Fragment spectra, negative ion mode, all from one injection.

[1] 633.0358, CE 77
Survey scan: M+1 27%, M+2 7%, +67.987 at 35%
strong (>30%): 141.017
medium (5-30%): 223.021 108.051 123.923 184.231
Probably not a sample metabolite as such: salt cluster ion, C16H24O16Na7-. This scan alone may not settle the call. tR 9.4 min.

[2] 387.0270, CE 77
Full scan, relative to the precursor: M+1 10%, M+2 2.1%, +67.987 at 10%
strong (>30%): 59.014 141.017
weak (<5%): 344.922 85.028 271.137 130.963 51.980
Probably not a sample metabolite as such: salt cluster ion, C10H15O10Na4-. tR 9.4 min.

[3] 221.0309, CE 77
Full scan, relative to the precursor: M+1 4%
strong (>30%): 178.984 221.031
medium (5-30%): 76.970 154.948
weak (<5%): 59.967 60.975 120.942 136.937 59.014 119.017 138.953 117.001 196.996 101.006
Likely inorganic or metal-containing ion. tR 9.4 min.

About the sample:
Source: Escherichia coli
MS platform: Thermo Orbitrap Exploris 240
Strain: clinical isolate
Dose: 4x MIC
Time: 0 h
Material: bacterial cell pellet
Title: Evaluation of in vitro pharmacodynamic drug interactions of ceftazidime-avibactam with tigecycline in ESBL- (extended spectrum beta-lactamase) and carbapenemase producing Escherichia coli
